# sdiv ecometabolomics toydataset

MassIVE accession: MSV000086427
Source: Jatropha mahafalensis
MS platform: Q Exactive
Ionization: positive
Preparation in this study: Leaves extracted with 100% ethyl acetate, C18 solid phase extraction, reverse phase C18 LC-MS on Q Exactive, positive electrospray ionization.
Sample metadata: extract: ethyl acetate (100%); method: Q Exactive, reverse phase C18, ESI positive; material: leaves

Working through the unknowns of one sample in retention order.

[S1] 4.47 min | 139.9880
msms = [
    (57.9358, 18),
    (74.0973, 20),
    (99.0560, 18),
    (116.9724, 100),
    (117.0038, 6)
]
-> Likely inorganic or metal-containing ion. A better scan would help confirm this.

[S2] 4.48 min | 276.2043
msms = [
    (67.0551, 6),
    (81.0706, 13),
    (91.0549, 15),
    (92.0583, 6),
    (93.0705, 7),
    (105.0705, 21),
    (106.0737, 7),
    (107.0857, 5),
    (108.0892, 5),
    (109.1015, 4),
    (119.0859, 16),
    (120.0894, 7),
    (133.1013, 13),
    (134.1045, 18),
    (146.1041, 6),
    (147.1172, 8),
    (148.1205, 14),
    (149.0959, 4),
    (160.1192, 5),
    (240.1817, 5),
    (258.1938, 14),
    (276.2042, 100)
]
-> Composition C18H27O2+; not identified further. The selected precursor is its M+1 isotope peak.

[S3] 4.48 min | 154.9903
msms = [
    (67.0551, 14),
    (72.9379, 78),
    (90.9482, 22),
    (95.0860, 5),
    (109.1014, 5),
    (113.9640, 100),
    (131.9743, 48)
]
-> Likely inorganic or metal-containing ion.

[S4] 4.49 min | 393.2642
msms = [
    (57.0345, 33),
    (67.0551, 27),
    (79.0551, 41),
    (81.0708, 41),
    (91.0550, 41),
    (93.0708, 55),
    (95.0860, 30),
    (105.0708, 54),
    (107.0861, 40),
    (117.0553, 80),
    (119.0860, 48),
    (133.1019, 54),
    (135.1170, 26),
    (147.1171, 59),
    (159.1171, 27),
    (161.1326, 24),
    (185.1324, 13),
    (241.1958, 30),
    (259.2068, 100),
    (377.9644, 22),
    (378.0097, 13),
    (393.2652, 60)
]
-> Tentative composition C23H37O5+.
Peaks:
  57.0345: C3H5O+
  67.0551: C5H7+
  79.0551: C6H7+
  81.0708: C6H9+
  91.0550: C7H7+
  93.0708: C7H9+
  95.0860: C7H11+
  105.0708: C8H9+
  107.0861: C8H11+
  117.0553: C5H9O3+
  119.0860: C9H11+
  135.1170: C10H15+
  147.1171: C11H15+
  159.1171: C12H15+
  161.1326: C12H17+
  185.1324: C14H17+
  241.1958: C18H25+
  259.2068: C18H27O+
  393.2652: C23H37O5+ precursor

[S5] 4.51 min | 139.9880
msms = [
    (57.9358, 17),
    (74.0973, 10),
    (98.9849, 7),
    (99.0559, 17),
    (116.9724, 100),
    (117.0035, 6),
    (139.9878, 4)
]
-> Likely inorganic or metal-containing ion. A better scan would help confirm this.

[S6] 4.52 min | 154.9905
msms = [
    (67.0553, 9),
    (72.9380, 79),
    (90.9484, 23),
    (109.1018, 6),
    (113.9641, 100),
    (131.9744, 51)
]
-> Likely inorganic or metal-containing ion.

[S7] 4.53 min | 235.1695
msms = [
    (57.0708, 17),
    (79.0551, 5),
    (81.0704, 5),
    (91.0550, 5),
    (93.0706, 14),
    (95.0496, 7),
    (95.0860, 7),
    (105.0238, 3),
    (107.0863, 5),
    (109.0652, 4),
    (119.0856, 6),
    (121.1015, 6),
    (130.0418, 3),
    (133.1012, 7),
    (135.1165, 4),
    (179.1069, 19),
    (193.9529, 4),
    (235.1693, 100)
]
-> C15H23O2+; most likely C15H22O2 as [M+H]+. No structure assigned.
Peaks:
  57.0708: C4H9+
  79.0551: C6H7+
  81.0704: C6H9+
  91.0550: C7H7+
  93.0706: C7H9+
  95.0496: C6H7O+
  95.0860: C7H11+
  107.0863: C8H11+
  109.0652: C7H9O+
  119.0856: C9H11+
  135.1165: C10H15+
  179.1069: C11H15O2+ (loss of C4H8)
  235.1693: C15H23O2+ precursor
Ranked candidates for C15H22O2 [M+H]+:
  3,5-Ditert-butyl-4-hydroxybenzaldehyde, CC(C)(C)c1cc(C=O)cc(C(C)(C)C)c1O 0.36
  something else 0.64

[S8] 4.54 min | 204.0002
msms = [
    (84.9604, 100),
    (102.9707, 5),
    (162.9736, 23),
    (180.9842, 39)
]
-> Likely inorganic or metal-containing ion.

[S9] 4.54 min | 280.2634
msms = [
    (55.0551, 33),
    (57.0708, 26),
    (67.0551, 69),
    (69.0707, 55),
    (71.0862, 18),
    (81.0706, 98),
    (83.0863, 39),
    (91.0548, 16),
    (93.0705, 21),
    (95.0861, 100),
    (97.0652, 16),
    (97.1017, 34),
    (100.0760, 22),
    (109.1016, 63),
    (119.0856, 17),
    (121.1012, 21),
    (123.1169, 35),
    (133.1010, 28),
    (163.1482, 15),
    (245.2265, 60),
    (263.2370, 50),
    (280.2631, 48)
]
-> Tentatively the lipid FA 18:2 amide (C18H33NO, [M+H]+).
Peaks:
  55.0551: C4H7+
  57.0708: C4H9+
  67.0551: C5H7+
  69.0707: C5H9+
  71.0862: C5H11+
  81.0706: C6H9+
  83.0863: C6H11+
  91.0548: C7H7+
  93.0705: C7H9+
  95.0861: C7H11+
  97.0652: C6H9O+
  97.1017: C7H13+
  100.0760: C5H10NO+
  109.1016: C8H13+
  119.0856: C9H11+
  123.1169: C9H15+
  163.1482: C12H19+
  245.2265: C18H29+ (loss of H2O + NH3)
  263.2370: C18H31O+ (loss of NH3)
  280.2631: C18H34NO+ precursor

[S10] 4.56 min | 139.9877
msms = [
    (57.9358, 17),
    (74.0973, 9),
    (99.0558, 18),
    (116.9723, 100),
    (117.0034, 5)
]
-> Likely inorganic or metal-containing ion. A better scan would help confirm this.

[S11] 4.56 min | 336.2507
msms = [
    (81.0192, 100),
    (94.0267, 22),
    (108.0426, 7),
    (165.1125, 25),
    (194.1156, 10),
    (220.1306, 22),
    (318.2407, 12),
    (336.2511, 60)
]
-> C18H35NNaO3+; most likely C18H35NO3 as [M+Na]+. No structure assigned.
Peaks:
  94.0267: C3H5NNaO+
  108.0426: C4H7NNaO+
  194.1156: C9H17NNaO2+
  220.1306: C11H19NNaO2+
  318.2407: C18H33NNaO2+ (loss of H2O)
  336.2511: C18H35NNaO3+ precursor

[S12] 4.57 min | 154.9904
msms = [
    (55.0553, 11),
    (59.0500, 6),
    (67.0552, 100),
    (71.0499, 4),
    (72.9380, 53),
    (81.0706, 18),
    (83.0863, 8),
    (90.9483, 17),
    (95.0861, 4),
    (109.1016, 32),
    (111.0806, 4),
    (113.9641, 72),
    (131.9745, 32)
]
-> Probably not a sample metabolite as such: iron adduct ion, FeC4H7N2O+.

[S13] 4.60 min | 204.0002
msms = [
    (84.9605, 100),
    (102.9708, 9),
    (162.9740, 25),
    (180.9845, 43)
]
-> Likely inorganic or metal-containing ion.

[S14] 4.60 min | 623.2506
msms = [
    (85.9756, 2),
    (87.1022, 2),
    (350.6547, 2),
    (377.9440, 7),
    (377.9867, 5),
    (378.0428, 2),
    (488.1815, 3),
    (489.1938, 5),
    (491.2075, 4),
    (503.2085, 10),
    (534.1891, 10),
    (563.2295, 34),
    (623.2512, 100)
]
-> Tentative composition C35H35N4O7+. A better scan would help confirm this.
Peaks:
  488.1815: C27H26N3O6+
  534.1891: C31H26N4O5+•
  563.2295: C33H31N4O5+ (loss of C2H4O2)
  623.2512: C35H35N4O7+ precursor
Ranked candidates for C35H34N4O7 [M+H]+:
  CCC1=C(C)c2cc3nc(cc4[nH]c(c5c6[nH]c(cc1n2)c(C)c6C(=O)OC5=O)C(CCC(=O)OC)C4C)C(C)=C3C=CC(=O)O 0.10
  C=CC1=C(C)C2=NC1=CC1=NC(=CC3=NC4=C(C5=NC(=C2)C(C)C5CCC(=O)O)C(O)(C(=O)OC)OC(=O)C4=C3C)C(CC)=C1C (in silico) 0.05
  something else 0.85

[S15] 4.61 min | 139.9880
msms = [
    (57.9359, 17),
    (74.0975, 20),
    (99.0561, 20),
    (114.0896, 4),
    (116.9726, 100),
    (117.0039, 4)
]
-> Likely inorganic or metal-containing ion. A better scan would help confirm this.
